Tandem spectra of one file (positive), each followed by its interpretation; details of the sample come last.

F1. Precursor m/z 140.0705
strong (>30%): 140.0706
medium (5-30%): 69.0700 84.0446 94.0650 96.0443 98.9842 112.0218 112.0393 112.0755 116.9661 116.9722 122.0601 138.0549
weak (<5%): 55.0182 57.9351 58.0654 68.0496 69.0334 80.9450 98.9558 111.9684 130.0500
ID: Mass differences fit H2O to 122.0601, CO to 112.0755, C2H4 to 112.0393, CH2O2 to 94.0650. Ion formula C7H10NO2+; adduct and structure open. Estimated probability 1.00. Elutes at 7.4 min.

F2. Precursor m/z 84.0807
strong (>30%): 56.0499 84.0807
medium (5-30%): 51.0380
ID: Mass differences fit C2H4 to 56.0499. Likely formula C5H9N ([M+H]+, ion C5H10N+). A better scan would help confirm this. Estimated probability 0.82. Elutes at 7.4 min.

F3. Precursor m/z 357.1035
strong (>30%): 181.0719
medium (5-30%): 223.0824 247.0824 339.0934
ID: Mass differences fit C6H8O6 to 181.0719. Ranked ion formulas (unconfirmed): C13H17N4O8+ (score 0.89, explains 100%). The first would be C13H16N4O8 as [M+H]+. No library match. Elutes at 7.4 min.

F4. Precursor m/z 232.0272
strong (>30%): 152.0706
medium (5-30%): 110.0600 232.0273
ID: Mass differences fit SO3 to 152.0706. Tentatively Paracetamol sulfate, CC(=O)Nc1ccc(OS(=O)(=O)O)cc1 (C8H9NO5S, [M+H]+). Estimated probability 0.62. Elutes at 7.5 min.
Candidates for C8H9NO5S [M+H]+, with the chance of each: Paracetamol sulfate, CC(=O)Nc1ccc(OS(=O)(=O)O)cc1 62%; CCc1c(N)c(O)cc2c1OS(=O)(=O)O2 6%; none of these 32%

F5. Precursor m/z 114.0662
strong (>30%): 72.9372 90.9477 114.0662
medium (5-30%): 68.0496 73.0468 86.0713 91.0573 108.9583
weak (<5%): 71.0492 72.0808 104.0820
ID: Mass differences fit CO to 86.0713. Best ion formula, uncertain: C4H8N3O+. This spectrum alone may not be enough to confirm it. Elutes at 7.5 min.

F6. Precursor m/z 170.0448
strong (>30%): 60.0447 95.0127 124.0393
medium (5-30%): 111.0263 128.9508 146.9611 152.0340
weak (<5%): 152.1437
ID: Mass differences fit CH2O2 to 124.0393, C2H5NO2 to 95.0127. [M+H]+ of C7H7NO4, probably N-(2-furoyl)glycine, O=C(O)CNC(=O)c1ccco1. Estimated probability 0.72. Elutes at 7.6 min.
Candidates for C7H7NO4 [M+H]+, with the chance of each: N-(2-furoyl)glycine, O=C(O)CNC(=O)c1ccco1 72%; none of these 28%

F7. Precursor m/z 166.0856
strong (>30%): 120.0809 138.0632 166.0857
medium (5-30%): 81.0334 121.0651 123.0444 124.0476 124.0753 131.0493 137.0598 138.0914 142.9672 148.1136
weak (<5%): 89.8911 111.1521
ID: Mass differences fit CH3NO to 121.0651, CH2O2 to 120.0809. Likely formula C9H11NO2 ([M+H]+, ion C9H12NO2+). Estimated probability 0.83. Elutes at 7.6 min.

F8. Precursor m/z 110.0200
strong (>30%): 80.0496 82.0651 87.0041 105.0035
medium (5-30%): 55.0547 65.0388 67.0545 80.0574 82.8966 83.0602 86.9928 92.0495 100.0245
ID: Reads as magnesium adduct ion (MgC2H4N3O+). A better scan would help confirm this. Estimated probability 0.90. Elutes at 7.6 min.

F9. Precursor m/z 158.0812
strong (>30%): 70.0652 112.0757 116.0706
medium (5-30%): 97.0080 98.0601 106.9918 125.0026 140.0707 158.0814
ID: Mass differences fit H2O to 140.0707, C2H2O to 116.0706, CH2O2 to 112.0757. [M+H]+ of C7H11NO3, probably N-acetylproline, CC(=O)N1CCCC1C(=O)O. Class: Carboxylic acids and derivatives. Estimated probability 0.78. Elutes at 7.6 min.
Candidates for C7H11NO3 [M+H]+, with the chance of each: N-acetylproline, CC(=O)N1CCCC1C(=O)O 78%; 2-acetamidopent-4-enoic acid, C=CCC(NC(C)=O)C(=O)O 3%; none of these 19%

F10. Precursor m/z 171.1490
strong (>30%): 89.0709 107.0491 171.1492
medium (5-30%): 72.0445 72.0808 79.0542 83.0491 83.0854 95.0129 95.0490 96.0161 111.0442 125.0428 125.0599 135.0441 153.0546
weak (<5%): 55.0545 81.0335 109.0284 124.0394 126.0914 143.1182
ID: Likely formula C9H18N2O ([M+H]+, ion C9H19N2O+). Estimated probability 0.84. Elutes at 7.7 min.

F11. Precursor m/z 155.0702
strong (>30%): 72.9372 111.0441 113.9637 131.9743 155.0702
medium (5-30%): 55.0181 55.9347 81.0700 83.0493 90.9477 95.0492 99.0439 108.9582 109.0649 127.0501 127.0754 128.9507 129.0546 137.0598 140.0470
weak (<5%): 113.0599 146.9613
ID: Mass differences fit H2O to 137.0598, CO to 127.0754, CH2O2 to 109.0649, C2H2O3 to 81.0700. Ion formula C8H11O3+; adduct and structure open. Elutes at 7.7 min.

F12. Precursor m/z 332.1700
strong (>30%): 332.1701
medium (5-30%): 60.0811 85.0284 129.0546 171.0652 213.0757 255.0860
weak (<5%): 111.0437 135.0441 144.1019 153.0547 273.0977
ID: Probably CAR 8:2;O3, C15H25NO7, as [M+H]+. Estimated probability 0.75. Elutes at 7.8 min.

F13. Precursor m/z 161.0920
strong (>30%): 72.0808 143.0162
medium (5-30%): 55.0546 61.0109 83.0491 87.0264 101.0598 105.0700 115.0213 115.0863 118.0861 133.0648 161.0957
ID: Mass differences fit HNCO to 118.0861. Likely formula C6H12N2O3 ([M+H]+, ion C6H13N2O3+). Class: Carboxylic acids and derivatives. Estimated probability 1.00. Elutes at 7.8 min.
Candidates for C6H12N2O3 [M+H]+, with the chance of each: N-carbamoyl-valine, CC(C)C(NC(N)=O)C(=O)O 47%; none of these 53%

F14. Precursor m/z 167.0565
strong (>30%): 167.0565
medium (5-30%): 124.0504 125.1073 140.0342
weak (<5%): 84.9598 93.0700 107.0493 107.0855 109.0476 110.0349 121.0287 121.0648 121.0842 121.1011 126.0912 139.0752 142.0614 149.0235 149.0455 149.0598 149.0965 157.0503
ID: Mass differences fit HNCO to 124.0504. Ion formula C6H7N4O2+; adduct and structure open. A better scan would help confirm this. Elutes at 7.8 min.

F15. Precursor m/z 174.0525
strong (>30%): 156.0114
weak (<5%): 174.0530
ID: Best ion formula, uncertain: C8H9NNaO2+. This ion alone may not settle the call. Elutes at 7.9 min.

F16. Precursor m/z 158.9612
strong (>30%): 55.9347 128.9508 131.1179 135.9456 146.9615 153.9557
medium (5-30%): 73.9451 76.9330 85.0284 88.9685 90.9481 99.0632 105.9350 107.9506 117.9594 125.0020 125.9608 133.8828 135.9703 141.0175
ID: Likely inorganic or metal-containing ion. Estimated probability 0.80. Elutes at 7.9 min.

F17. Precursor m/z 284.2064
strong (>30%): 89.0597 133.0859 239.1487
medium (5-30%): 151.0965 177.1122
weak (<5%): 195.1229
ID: Mass differences fit C2H7N to 239.1487. Tentatively 3,6,9,12,15-Pentaoxaheptadecan-1-ol, CCOCCOCCOCCOCCOCCO (C12H26O6, [M+NH4]+). Class: Organooxygen compounds. Estimated probability 0.55. Elutes at 8.0 min.
Candidates for C12H26O6 [M+NH4]+, with the chance of each: 3,6,9,12,15-Pentaoxaheptadecan-1-ol, CCOCCOCCOCCOCCOCCO 55%; none of these 45%

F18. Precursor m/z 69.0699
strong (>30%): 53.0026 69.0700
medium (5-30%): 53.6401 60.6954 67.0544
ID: Best ion formula, uncertain: C5H9+. Possibly formed in the source. Elutes at 8.0 min.

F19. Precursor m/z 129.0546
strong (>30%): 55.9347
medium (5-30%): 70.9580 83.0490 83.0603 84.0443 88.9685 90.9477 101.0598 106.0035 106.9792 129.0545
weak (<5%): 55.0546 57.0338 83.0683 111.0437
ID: Best ion formula, uncertain: C6H9O3+. Some main peaks are unassigned, so the spectrum may be mixed. Elutes at 8.0 min.

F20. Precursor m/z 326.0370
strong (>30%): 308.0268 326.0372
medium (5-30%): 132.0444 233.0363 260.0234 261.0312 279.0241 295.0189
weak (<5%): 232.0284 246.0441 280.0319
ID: Mass differences fit H2O to 308.0268. [M+H]+ of C11H11N5O3S2, probably Urothion, CSc1c(C(O)CO)sc2nc3nc(N)[nH]c(=O)c3nc12. Class: Pteridines and derivatives. Estimated probability 0.76. Elutes at 8.1 min.
Candidates for C11H11N5O3S2 [M+H]+, with the chance of each: Urothion, CSc1c(C(O)CO)sc2nc3nc(N)[nH]c(=O)c3nc12 76%; none of these 24%

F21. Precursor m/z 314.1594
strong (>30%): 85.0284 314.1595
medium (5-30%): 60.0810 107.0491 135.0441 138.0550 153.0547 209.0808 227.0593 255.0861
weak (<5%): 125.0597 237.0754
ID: Mass differences fit C3H9N to 255.0861. Likely formula C15H23NO6 ([M+H]+, ion C15H24NO6+). Class: Fatty Acyls. Estimated probability 0.94. Elutes at 8.1 min.

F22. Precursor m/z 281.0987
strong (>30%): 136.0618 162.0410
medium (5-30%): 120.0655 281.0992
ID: Tentatively 3-hydroxy-2-(7H-purin-6-ylcarbamoylamino)butanoic acid, CC(O)C(NC(=O)Nc1ncnc2nc[nH]c12)C(=O)O (C10H12N6O4, [M+H]+). Estimated probability 0.66. Elutes at 8.1 min.
Candidates for C10H12N6O4 [M+H]+, with the chance of each: 3-hydroxy-2-(7H-purin-6-ylcarbamoylamino)butanoic acid, CC(O)C(NC(=O)Nc1ncnc2nc[nH]c12)C(=O)O 66%; none of these 34%

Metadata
Organism: Homo sapiens
Sample metadata: material: urine; treatment: nonsmokers; method: LC-MS/MS positive, data-dependent MS2 setting IE0
Data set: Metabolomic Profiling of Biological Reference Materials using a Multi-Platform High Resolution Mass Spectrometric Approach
Keywords: Metabolomics, Biofluid
MassIVE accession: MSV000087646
